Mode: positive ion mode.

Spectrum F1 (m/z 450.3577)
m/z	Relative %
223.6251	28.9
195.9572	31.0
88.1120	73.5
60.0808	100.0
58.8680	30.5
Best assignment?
Tentative composition C27H48NO4+. The spectrum may be mixed. It comes off at 21.8 min. CE 30.
Peak formulas, by exact mass: 60.0808 = C3H10N+; 88.1120 = C5H14N+

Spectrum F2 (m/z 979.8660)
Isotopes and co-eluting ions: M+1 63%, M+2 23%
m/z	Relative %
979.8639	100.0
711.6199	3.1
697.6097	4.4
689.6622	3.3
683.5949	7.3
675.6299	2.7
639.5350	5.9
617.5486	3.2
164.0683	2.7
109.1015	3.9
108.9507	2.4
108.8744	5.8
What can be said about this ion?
Ion formula C62H116NaO6+; adduct and structure open. This ion alone may not settle the call. It comes off at 21.8 min. CE 30.

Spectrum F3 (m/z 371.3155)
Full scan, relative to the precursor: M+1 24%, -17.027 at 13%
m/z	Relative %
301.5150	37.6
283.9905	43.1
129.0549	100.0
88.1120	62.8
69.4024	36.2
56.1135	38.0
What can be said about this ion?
Tentative composition C22H43O4+. Some main peaks are unassigned, so the spectrum may be mixed. It comes off at 21.8 min. CE 30.

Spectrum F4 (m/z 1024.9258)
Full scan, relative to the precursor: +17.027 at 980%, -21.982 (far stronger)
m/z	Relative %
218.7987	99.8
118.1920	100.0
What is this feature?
Tentative composition C66H122NO6+. A better scan would help confirm this. Some main peaks are unassigned, so the spectrum may be mixed. It comes off at 21.8 min. CE 30.

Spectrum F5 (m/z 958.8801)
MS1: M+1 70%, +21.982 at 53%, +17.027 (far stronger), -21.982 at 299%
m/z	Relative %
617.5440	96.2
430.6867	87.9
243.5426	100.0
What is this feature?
Tentative composition C61H116NO6+. A better scan would help confirm this. Some main peaks are unassigned, so the spectrum may be mixed. It comes off at 21.8 min. CE 30.

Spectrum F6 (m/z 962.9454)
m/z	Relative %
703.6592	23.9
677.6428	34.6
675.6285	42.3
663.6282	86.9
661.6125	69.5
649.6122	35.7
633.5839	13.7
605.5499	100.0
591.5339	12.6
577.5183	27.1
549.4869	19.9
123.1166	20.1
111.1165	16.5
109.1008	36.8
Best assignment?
By mass alone: 123.1166 C9H15+, 111.1165 C8H15+, 109.1008 C8H13+. The spectrum may be mixed. It comes off at 21.8 min. CE 30.

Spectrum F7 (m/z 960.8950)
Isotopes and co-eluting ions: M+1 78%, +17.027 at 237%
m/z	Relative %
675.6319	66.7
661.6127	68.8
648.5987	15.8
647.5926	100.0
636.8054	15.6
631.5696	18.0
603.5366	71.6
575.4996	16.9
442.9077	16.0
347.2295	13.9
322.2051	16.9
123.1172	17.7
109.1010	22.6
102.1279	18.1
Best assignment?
Ion formula C61H118NO6+; adduct and structure open. A better scan would help confirm this. It comes off at 21.9 min. CE 30.

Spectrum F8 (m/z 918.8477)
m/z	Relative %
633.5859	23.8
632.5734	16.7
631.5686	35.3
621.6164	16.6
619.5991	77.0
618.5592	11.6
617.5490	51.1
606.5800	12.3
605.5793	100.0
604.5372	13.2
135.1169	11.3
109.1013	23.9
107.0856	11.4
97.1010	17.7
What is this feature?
Tentative composition C58H112NO6+. The spectrum may be mixed. It comes off at 21.8 min. CE 30.

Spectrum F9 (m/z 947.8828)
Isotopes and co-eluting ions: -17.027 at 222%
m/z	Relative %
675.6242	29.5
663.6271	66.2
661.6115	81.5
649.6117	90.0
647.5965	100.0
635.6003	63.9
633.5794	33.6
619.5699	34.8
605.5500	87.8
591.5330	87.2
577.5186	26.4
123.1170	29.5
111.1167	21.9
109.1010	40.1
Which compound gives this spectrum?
Tentative composition C60H116NO6+. It comes off at 21.8 min. CE 30.

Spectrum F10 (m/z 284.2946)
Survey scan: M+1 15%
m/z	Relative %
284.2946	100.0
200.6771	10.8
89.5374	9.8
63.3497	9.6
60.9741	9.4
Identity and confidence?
Tentative composition C18H38NO+. May be an in-source fragment. It comes off at 21.8 min. CE 30.

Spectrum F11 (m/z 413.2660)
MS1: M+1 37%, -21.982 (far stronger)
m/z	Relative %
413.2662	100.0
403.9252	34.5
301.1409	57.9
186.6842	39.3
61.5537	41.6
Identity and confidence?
Tentative composition C24H38NaO4+. A better scan would help confirm this. It comes off at 21.8 min. CE 30.

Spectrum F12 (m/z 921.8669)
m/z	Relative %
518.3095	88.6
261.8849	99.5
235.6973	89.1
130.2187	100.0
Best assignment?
Tentative composition C58H114NO6+. The selected precursor is its M+1 isotope peak. The spectrum may be mixed. It comes off at 21.8 min. CE 30.

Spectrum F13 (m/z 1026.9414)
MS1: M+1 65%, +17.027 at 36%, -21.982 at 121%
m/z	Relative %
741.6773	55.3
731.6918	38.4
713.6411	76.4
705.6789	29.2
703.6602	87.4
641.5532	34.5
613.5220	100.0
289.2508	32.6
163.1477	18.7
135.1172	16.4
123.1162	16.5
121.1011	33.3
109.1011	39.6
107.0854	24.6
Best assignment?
Ion formula C66H124NO6+; adduct and structure open. It comes off at 21.8 min. CE 30.

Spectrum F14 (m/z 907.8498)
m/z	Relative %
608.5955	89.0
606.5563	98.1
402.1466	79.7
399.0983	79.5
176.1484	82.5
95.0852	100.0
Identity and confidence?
Tentative composition C57H112NO6+. Class: Glycerolipids. The selected precursor is its M+1 isotope peak. The spectrum may be mixed. It comes off at 21.8 min. CE 30.

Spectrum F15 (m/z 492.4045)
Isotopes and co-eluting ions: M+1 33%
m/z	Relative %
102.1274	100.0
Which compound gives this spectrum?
Tentative composition C30H54NO4+. It comes off at 21.8 min. CE 30.
Peak formulas, by exact mass: 102.1274 = C6H16N+

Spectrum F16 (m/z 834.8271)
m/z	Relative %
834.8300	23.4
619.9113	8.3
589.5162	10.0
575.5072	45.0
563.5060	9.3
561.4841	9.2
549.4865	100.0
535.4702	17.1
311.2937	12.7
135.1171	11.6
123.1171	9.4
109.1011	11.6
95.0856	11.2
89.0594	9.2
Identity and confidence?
By mass alone: 109.1011 C8H13+, 95.0856 C7H11+, 89.0594 C4H9O2+. The spectrum may be mixed. It comes off at 21.8 min. CE 30.

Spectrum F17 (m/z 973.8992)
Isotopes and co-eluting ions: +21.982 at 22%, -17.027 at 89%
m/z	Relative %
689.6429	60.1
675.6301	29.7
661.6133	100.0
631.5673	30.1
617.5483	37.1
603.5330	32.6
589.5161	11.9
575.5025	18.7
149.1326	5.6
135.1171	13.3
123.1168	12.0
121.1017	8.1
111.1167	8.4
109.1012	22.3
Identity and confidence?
Tentative composition C62H118NO6+. It comes off at 21.9 min. CE 30.

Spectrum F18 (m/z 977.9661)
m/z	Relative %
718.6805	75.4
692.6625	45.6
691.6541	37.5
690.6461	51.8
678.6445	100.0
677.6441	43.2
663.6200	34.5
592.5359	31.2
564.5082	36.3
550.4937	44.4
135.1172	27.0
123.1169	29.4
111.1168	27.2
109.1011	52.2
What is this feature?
By mass alone: 123.1169 C9H15+, 111.1168 C8H15+, 109.1011 C8H13+. The spectrum may be mixed. It comes off at 21.8 min. CE 30.

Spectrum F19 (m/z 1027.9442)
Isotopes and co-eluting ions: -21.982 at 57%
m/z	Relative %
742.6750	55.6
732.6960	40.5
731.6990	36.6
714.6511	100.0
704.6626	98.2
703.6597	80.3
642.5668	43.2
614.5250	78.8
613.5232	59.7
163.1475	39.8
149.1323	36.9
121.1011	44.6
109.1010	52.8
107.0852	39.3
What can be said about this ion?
Ion formula C66H124NO6+; adduct and structure open. The selected precursor is its M+1 isotope peak. It comes off at 21.8 min. CE 30.

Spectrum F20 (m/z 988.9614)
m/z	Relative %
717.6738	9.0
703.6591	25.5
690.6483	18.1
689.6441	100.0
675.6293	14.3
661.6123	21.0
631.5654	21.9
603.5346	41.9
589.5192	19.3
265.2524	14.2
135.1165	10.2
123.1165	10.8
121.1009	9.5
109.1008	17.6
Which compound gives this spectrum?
By mass alone: 135.1165 C10H15+, 123.1165 C9H15+, 121.1009 C9H13+, 109.1008 C8H13+. The spectrum may be mixed. It comes off at 21.8 min. CE 30.

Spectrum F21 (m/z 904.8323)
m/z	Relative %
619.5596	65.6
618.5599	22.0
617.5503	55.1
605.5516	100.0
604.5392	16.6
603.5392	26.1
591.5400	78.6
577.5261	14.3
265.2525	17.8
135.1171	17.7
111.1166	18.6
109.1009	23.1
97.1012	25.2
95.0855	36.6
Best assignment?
Ion formula C57H110NO6+; adduct and structure open. The spectrum may be mixed. It comes off at 21.8 min. CE 30.

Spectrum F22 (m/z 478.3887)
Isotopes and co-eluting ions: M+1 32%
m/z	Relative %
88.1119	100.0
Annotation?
Ion formula C29H52NO4+; adduct and structure open. Class: Steroids and steroid derivatives. It comes off at 21.8 min. CE 30.
Peak formulas, by exact mass: 88.1119 = C5H14N+

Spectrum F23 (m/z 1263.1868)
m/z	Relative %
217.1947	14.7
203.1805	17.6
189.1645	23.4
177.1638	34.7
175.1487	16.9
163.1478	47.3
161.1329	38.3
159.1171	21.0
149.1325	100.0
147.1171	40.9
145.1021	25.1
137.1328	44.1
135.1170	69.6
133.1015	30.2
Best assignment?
By mass alone: 163.1478 C12H19+, 149.1325 C11H17+, 135.1170 C10H15+. It comes off at 21.9 min. CE 30.

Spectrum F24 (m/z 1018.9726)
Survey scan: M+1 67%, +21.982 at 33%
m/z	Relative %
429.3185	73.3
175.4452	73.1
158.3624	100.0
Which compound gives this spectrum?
Tentative composition C65H128NO6+. A better scan would help confirm this. Some main peaks are unassigned, so the spectrum may be mixed. It comes off at 21.8 min. CE 30.

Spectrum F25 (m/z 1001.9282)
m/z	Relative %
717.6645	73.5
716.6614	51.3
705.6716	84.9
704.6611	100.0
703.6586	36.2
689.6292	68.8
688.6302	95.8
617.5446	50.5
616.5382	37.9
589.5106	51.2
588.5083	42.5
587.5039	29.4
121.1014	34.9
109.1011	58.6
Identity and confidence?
Tentative composition C64H122NO6+. The selected precursor is its M+1 isotope peak. It comes off at 21.8 min. CE 30.

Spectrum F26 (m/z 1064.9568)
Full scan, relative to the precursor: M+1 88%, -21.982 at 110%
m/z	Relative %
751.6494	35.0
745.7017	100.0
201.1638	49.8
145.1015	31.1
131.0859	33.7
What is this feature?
Tentative composition C69H126NO6+. It comes off at 21.8 min. CE 30.

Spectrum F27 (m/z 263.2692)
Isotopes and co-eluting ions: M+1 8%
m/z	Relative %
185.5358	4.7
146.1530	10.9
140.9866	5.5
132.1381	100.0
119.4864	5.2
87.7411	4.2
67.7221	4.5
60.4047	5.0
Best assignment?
Tentative composition C14H35N2O2+. It comes off at 21.8 min. CE 30.
Peak formulas, by exact mass: 132.1381 = C7H18NO+; 146.1530 = C8H20NO+

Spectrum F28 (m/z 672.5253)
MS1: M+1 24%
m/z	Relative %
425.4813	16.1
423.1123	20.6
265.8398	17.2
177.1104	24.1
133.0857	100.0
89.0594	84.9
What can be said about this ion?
Likely formula C34H70O11 ([M+NH4]+, ion C34H74NO11+). Class: Organooxygen compounds. It comes off at 21.8 min. CE 30.
Peak formulas, by exact mass: 89.0594 = C4H9O2+; 133.0857 = C6H13O3+
Chance of each structure for C34H70O11 [M+NH4]+: CCCCCCCCCCCCCCOCCOCCOCCOCCOCCOCCOCCOCCOCCOCCO 0.28; CCCCCCCCCCCCC(C)OCCOCCOCCOCCOCCOCCOCCOCCOCCOCCO (in silico) 0.05; other 0.67

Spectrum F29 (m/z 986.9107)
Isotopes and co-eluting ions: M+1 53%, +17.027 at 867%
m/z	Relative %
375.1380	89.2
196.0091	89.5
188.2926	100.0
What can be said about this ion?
Tentative composition C63H120NO6+. A better scan would help confirm this. Some main peaks are unassigned, so the spectrum may be mixed. It comes off at 21.8 min. CE 30.

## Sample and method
Species: Caenorhabditis elegans
MS platform: Thermo Orbitrap ID-X Tribrid
Study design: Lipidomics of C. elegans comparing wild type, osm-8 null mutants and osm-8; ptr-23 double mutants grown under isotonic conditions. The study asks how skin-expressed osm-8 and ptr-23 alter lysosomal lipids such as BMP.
This injection: medium: NGM plates with OP50, 51 mM NaCl; genotype: wild type; time: day 1 adult; material: whole worms (day 1 adults); method: positive mode lipidomics, C18
Project: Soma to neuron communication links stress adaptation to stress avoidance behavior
